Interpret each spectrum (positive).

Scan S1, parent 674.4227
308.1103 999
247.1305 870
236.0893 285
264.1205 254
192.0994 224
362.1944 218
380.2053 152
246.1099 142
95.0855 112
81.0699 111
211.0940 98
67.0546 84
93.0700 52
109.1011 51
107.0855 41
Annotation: Tentative formulas, best first: C36H61NNaO9+ (97% of fragment height). Fragments with one fitting formula: 109.1011 C8H13+, 95.0855 C7H11+, 93.0700 C7H9+, 81.0699 C6H9+, 67.0546 C5H7+. RT 466 s.

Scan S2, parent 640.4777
293.2111 999 C18H29O3+
81.0701 627 C6H9+
67.0546 568 C5H7+
211.1328 491 C12H19O3+
95.0855 413 C7H11+
93.0700 352 C7H9+
139.1117 347 C9H15O+
151.1117 339 C10H15O+
277.2159 337 C18H29O2+
109.1014 321 C8H13+
125.0964 321 C8H13O+
279.2316 275 C18H31O2+
97.1013 271 C7H13+
173.1178 266 C9H17O3+
83.0856 240 C6H11+
107.0857 224 C8H11+
71.0859 221 C5H11+
135.1165 221 C10H15+
Annotation: Likely formula C36H62O8 ([M+NH4]+, ion C36H66NO8+). Confidence 0.73. RT 469 s.

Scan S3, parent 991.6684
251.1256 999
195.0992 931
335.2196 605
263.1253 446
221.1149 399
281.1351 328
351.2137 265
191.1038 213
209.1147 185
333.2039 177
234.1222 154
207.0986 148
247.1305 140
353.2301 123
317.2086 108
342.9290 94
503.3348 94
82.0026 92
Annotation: Best ion formula, uncertain: C48H101N2O14P2+. This ion alone may not settle the call. RT 470 s.

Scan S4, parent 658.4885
81.0701 999 C6H9+
67.0546 755 C5H7+
95.0856 696 C7H11+
279.2315 490 C18H31O2+
109.1012 467 C8H13+
93.0700 364 C7H9+
79.0544 268 C6H7+
55.0547 256 C4H7+
107.0856 256 C8H11+
69.0701 235 C5H9+
91.0543 212 C7H7+
125.0961 208 C8H13O+
83.0857 201 C6H11+
277.2156 201 C18H29O2+
123.1169 200 C9H15+
121.1012 197
97.1014 191 C7H13+
133.1015 181
Annotation: Best ion formula, uncertain: C36H68NO9+. This ion alone may not settle the call. Confidence 0.76. RT 470 s.

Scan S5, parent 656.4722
81.0700 999 C6H9+
95.0855 954 C7H11+
67.0546 759 C5H7+
279.2322 639 C18H31O2+
109.1012 510 C8H13+
93.0698 442 C7H9+
97.1012 338 C7H13+
125.0960 330 C8H13O+
277.2154 288 C18H29O2+
107.0856 287 C8H11+
123.1169 267 C9H15+
79.0544 266 C6H7+
121.1010 266
55.0548 252 C4H7+
139.1118 228 C9H15O+
83.0856 217 C6H11+
133.1010 215
119.0855 212 C9H11+
Annotation: Best ion formula, uncertain: C36H66NO9+. Confidence 0.56. RT 470 s.

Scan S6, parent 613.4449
613.4434 999 precursor
263.1257 191 C13H20NaO4+
317.2095 176 C18H30NaO3+
191.1045 151 C10H16NaO2+
221.1148 143 C11H18NaO3+
335.2191 133 C18H32NaO4+
595.4343 129 C36H60NaO5+ (loss of H2O)
195.0990 109 C9H16NaO3+
151.0728 88 C7H12NaO2+
235.1304 85 C12H20NaO3+
149.0938 78 C8H14NaO+
163.1095 76 C9H16NaO+
95.0856 74 C7H11+
275.1974 73 C16H28NaO2+
219.1363 72 C12H20NaO2+
334.2104 71
247.1306 66 C13H20NaO3+
81.0700 64 C6H9+
Annotation: Best ion formula, uncertain: C36H62NaO6+. This ion alone may not settle the call. Confidence 0.52. RT 475 s.

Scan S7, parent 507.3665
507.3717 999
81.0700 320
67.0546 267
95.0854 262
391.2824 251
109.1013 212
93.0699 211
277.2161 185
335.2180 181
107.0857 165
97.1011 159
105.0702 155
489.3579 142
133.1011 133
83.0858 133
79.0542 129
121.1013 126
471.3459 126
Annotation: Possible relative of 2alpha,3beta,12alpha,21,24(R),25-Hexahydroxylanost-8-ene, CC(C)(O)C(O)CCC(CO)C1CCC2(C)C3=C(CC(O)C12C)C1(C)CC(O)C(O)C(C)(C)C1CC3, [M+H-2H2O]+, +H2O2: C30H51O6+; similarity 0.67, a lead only. Tentative formulas, best first: C30H51O6+ (85% of fragment height). If C30H51O6+: main product ions: 489.3579 C30H49O5+, 471.3459 C30H47O4+, 277.2161 C18H29O2+, 109.1013 C8H13+, 107.0857 C8H11+, 105.0702 C8H9+, 97.1011 C7H13+, 95.0854 C7H11+, 93.0699 C7H9+, 83.0858 C6H11+, 81.0700 C6H9+, 79.0542 C6H7+, 67.0546 C5H7+. Precursor loses 2 H2O to 471.3459. RT 475 s.

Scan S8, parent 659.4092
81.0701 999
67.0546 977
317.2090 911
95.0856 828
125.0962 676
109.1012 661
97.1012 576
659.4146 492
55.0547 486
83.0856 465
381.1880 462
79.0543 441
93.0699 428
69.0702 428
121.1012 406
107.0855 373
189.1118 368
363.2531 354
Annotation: Fragments with one fitting formula: 125.0962 C8H13O+, 109.1012 C8H13+, 107.0855 C8H11+, 97.1012 C7H13+, 95.0856 C7H11+, 93.0699 C7H9+, 83.0856 C6H11+, 81.0701 C6H9+, 79.0543 C6H7+, 69.0702 C5H9+, 67.0546 C5H7+, 55.0547 C4H7+. RT 476 s.

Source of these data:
Source given for the study: environmental samples
Acquired on: Q Exactive
Preparation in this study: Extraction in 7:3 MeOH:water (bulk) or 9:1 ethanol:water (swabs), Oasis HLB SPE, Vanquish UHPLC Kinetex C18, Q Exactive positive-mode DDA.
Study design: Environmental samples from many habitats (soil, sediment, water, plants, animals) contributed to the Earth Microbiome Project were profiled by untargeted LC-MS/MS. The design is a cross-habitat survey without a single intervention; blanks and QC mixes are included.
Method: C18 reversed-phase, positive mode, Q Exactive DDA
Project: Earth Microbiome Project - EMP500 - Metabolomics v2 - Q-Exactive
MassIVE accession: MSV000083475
